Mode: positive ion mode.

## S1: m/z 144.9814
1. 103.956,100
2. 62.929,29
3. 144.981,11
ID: Likely inorganic or metal-containing ion. Retention 18.3 min.

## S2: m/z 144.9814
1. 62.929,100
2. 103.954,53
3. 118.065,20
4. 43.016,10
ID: Likely inorganic or metal-containing ion. A better scan would help confirm this. Retention 14.4 min.

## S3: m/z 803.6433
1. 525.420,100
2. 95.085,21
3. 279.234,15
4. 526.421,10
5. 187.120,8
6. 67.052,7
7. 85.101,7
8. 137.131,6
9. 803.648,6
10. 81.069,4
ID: Small ions: 95.085 C7H11+, 85.101 C6H13+. Retention 14.0 min.

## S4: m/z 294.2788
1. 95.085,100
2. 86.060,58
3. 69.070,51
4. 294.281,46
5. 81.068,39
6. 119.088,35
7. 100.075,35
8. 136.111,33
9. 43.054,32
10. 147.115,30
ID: C19H36NO+; most likely C19H35NO as [M+H]+. No structure assigned. Retention 9.6 min.
Structure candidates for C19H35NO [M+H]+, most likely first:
  hydroxy perhexiline, OC1CCC(C(CC2CCCCN2)C2CCCCC2)CC1 0.10
  CCCCCCCC=CC(C)=CCCC=CCC(N)CO (in silico) 0.06
  something else 0.84
Fragment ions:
  294.281 C19H36NO+ precursor
  136.111 C9H14N+
  100.075 C5H10NO+
  95.085 C7H11+
  86.060 C4H8NO+
  69.070 C5H9+
  43.054 C3H7+

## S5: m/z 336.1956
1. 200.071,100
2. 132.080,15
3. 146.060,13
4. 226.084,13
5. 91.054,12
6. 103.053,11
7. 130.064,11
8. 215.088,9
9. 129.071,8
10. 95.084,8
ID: [M+H]+ of C22H25NO2; a weak lead is CC=CC1Oc2c(-c3ccccc3)c[nH]c(=O)c2C2C(C)CCCC12 or something close to it. Retention 12.6 min.
Structure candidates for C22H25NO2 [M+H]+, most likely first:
  CC=CC1Oc2c(-c3ccccc3)c[nH]c(=O)c2C2C(C)CCCC12 0.34
  CC1CCCC2C=CC(C)C3(C(=O)NC=C(c4ccccc4)C3=O)C12 0.13
  CC=CC1Oc2c(-c3ccccc3)c[nH]c(=O)c2C2CC(C)CCC12 0.03
  C=C1CC(C)CC2(C)C(C)Oc3c(-c4ccccc4)c[nH]c(=O)c3C12 (in silico) 0.03
  something else 0.47
Fragment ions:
  226.084 C14H12NO2+
  200.071 C12H10NO2+
  146.060 C9H8NO+
  132.080 C9H10N+
  129.071 C10H9+
  103.053 C8H7+
  91.054 C7H7+

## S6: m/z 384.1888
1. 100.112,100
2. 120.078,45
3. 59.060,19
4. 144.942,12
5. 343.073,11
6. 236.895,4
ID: C19H27N3NaO4+; most likely C19H27N3O4 as [M+Na]+. No structure assigned. Likely class: Carboxylic acids and derivatives. A better scan would help confirm this. Retention 9.8 min.
Fragment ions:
  120.078 C6H11NNa+
  100.112 C6H14N+
  59.060 C2H7N2+

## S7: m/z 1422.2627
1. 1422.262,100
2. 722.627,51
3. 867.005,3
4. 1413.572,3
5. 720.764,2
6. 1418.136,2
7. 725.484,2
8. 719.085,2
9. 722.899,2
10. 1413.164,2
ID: The ion is C84H170N2NaO12+. Another ion of the same compound would help confirm this. Retention 16.2 min.

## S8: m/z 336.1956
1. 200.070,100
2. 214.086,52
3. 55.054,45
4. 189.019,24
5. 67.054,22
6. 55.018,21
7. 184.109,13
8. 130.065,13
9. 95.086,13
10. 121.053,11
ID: [M+H]+ of C22H25NO2; a weak lead is CC=CC1Oc2c(-c3ccccc3)c[nH]c(=O)c2C2C(C)CCCC12 or something close to it. A better scan would help confirm this. Retention 14.3 min.
Structure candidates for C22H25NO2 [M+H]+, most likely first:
  CC=CC1Oc2c(-c3ccccc3)c[nH]c(=O)c2C2C(C)CCCC12 0.33
  CC1CCCC2C=CC(C)C3(C(=O)NC=C(c4ccccc4)C3=O)C12 0.11
  CC=CC1Oc2c(-c3ccccc3)c[nH]c(=O)c2C2CC(C)CCC12 0.03
  something else 0.53
Fragment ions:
  214.086 C13H12NO2+
  200.070 C12H10NO2+
  130.065 C9H8N+
  95.086 C7H11+
  67.054 C5H7+
  55.054 C4H7+
  55.018 C3H3O+

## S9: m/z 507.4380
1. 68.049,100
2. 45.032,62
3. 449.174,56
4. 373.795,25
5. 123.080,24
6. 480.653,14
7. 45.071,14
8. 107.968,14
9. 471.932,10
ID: Tentative composition C30H60NaO4+. Another ion of the same compound would help confirm this. Some main peaks are unassigned, so the spectrum may be mixed. Retention 13.8 min.

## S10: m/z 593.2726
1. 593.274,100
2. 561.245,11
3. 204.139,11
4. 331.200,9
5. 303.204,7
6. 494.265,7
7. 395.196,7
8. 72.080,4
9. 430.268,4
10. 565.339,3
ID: Mass differences fit CH4O to 561.245. Small ions: 72.080 C4H10N+. Retention 9.5 min.

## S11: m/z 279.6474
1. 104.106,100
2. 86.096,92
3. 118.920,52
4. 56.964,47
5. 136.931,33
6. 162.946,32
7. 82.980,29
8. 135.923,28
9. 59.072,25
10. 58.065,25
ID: Small ions: 58.065 C3H8N+. Retention 10.4 min.

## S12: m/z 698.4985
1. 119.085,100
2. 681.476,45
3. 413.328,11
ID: C42H68NO7+; most likely C42H64O7 as [M+NH4]+. No structure assigned. Retention 15.8 min.
Structure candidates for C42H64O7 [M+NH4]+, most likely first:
  CCCCCCCCCCCCCCCCCC(=O)OCC(O)C1OC(c2ccc(C)c(C)c2)OC2COC(c3ccc(C)c(C)c3)OC21 0.33
  something else 0.67
Fragment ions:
  681.476 C42H65O7+ loss of NH3
  119.085 C9H11+

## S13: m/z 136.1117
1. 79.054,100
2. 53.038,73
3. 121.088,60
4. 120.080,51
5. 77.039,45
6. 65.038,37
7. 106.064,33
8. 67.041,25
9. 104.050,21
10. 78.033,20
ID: The ion is C9H14N+. A better scan would help confirm this. Retention 18.5 min.
Fragment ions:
  121.088 C8H11N+•
  120.080 C8H10N+ loss of CH4
  106.064 C7H8N+ loss of C2H6
  79.054 C6H7+ loss of C3H7N
  78.033 C5H4N+ loss of C4H10
  77.039 C6H5+ loss of C3H9N
  65.038 C5H5+ loss of C4H9N
  53.038 C4H5+ loss of C5H9N

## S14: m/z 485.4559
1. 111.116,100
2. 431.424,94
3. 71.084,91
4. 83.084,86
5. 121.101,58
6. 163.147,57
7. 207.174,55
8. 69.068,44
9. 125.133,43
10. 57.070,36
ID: Tentative composition C30H61O4+. Retention 13.8 min.
Fragment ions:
  431.424 C30H55O+ loss of 3 H2O
  207.174 C14H23O+
  163.147 C12H19+
  125.133 C9H17+
  121.101 C9H13+
  111.116 C8H15+
  83.084 C6H11+
  57.070 C4H9+

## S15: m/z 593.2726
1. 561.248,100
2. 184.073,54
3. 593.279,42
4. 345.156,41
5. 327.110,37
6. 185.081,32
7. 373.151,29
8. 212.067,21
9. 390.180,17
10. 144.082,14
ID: Mass differences fit CH4O to 561.248. Retention 10.0 min.

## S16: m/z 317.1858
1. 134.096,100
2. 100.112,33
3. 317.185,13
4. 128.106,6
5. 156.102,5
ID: Tentative composition C18H25N2O3+. A better scan would help confirm this. Retention 10.3 min.
Structure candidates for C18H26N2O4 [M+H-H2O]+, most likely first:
  Simplicilliumtide H, CCC(C)C(NC(C)=O)C(=O)N(C)C(Cc1ccccc1)C(=O)O 0.28
  CC(=O)NC(CC(C)C)C(=O)N(C)C(Cc1ccccc1)C(=O)O (in silico) 0.04
  something else 0.68
Fragment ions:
  317.185 C18H25N2O3+ precursor
  156.102 C8H14NO2+
  134.096 C9H12N+
  128.106 C7H14NO+
  100.112 C6H14N+

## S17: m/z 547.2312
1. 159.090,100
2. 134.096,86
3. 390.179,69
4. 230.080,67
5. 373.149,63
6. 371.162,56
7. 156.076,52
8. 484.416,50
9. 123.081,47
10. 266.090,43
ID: Small ions: 134.096 C9H12N+, 123.081 C8H11O+. Retention 8.5 min.

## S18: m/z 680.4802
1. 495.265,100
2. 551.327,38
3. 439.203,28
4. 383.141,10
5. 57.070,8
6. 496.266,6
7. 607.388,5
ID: Tentative composition C42H67NO4P+. Retention 16.2 min.
Fragment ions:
  607.388 C38H56O4P+ loss of C4H11N
  551.327 C34H48O4P+
  495.265 C30H40O4P+
  439.203 C26H32O4P+
  383.141 C22H24O4P+
  57.070 C4H9+

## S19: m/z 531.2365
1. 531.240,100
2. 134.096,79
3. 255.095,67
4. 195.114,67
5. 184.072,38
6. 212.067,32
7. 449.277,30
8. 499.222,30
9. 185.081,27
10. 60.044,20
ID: Small ions: 134.096 C9H12N+, 60.044 C2H6NO+. Retention 11.3 min.

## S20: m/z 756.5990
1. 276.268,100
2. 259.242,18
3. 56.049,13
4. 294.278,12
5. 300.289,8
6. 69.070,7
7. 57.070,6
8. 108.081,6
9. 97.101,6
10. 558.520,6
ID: C43H82NO9+; most likely C43H81NO9 as [M+H]+. No structure assigned. Likely class: Sphingolipids. Retention 15.1 min.
Fragment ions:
  300.289 C18H38NO2+
  294.278 C19H36NO+
  276.268 C19H34N+
  259.242 C19H31+
  108.081 C7H10N+
  97.101 C7H13+
  69.070 C5H9+
  57.070 C4H9+
  56.049 C3H6N+

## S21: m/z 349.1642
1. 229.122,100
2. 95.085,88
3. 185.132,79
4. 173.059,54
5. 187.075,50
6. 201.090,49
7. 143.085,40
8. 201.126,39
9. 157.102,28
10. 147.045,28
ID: C19H25O6+; most likely C19H24O6 as [M+H]+. No structure assigned. Retention 10.2 min.
Fragment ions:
  229.122 C15H17O2+
  201.126 C14H17O+
  201.090 C13H13O2+
  187.075 C12H11O2+
  185.132 C14H17+
  173.059 C11H9O2+
  157.102 C12H13+
  143.085 C11H11+
  95.085 C7H11+

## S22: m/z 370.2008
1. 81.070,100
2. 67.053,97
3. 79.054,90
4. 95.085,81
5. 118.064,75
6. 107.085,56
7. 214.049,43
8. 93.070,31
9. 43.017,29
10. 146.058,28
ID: Tentative composition C22H28NO4+. Retention 11.1 min.
Fragment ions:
  214.049 C12H8NO3+
  118.064 C8H8N+
  107.085 C8H11+
  95.085 C7H11+
  93.070 C7H9+
  81.070 C6H9+
  79.054 C6H7+
  67.053 C5H7+
  43.017 C2H3O+

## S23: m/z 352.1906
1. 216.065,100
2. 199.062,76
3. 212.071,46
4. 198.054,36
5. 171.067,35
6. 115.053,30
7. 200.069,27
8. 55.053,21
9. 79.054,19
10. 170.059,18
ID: Tentative composition C22H26NO3+. Retention 14.7 min.
Fragment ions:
  216.065 C12H10NO3+
  212.071 C13H10NO2+
  200.069 C12H10NO2+
  199.062 C12H9NO2+•
  198.054 C12H8NO2+
  171.067 C11H9NO+•
  170.059 C11H8NO+
  115.053 C9H7+
  79.054 C6H7+
  55.053 C4H7+

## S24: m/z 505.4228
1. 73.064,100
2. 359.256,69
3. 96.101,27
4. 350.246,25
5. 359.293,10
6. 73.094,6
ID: Candidate ion formulas, none certain: C32H57O4+ (53% of fragment height). Retention 14.2 min.

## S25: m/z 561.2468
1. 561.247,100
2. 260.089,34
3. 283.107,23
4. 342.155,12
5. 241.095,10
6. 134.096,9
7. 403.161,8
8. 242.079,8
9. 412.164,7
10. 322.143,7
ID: Small ions: 134.096 C9H12N+. Retention 10.4 min.

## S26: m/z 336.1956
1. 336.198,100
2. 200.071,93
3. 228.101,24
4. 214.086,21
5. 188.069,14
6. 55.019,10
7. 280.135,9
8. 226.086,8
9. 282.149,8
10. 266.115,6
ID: Tentatively CC=CC1Oc2c(-c3ccccc3)c[nH]c(=O)c2C2C(C)CCCC12 (C22H25NO2, [M+H]+). Retention 11.7 min.
Structure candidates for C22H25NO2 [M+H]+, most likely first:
  CC=CC1Oc2c(-c3ccccc3)c[nH]c(=O)c2C2C(C)CCCC12 0.55
  CC1CCCC2C=CC(C)C3(C(=O)NC=C(c4ccccc4)C3=O)C12 0.03
  something else 0.42
Fragment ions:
  336.198 C22H26NO2+ precursor
  282.149 C18H20NO2+ loss of C4H6
  228.101 C14H14NO2+
  226.086 C14H12NO2+
  214.086 C13H12NO2+
  200.071 C12H10NO2+
  188.069 C11H10NO2+
  55.019 C3H3O+

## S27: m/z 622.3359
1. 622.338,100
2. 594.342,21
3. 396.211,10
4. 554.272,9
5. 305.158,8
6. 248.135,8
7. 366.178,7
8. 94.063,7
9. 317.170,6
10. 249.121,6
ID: Mass differences fit CO to 594.342, C5H8 to 554.272. Retention 12.6 min.

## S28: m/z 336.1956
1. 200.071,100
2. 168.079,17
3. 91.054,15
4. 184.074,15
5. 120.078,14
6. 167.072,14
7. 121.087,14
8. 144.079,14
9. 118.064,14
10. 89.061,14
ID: Tentative composition C22H26NO2+. Retention 13.1 min.
Fragment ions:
  200.071 C12H10NO2+
  184.074 C12H10NO+
  167.072 C12H9N+•
  91.054 C7H7+

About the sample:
Organism: Aspergillus section Flavi
Acquired on: Agilent Quadrupole Time-of-Flight LC/MS
Study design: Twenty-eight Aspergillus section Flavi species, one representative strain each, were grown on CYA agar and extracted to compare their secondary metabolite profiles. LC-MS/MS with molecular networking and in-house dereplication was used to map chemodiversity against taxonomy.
Time: 7 days
Extract: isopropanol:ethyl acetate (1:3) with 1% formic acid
Medium: Czapek yeast agar (CYA)
Material: agar culture plugs
Data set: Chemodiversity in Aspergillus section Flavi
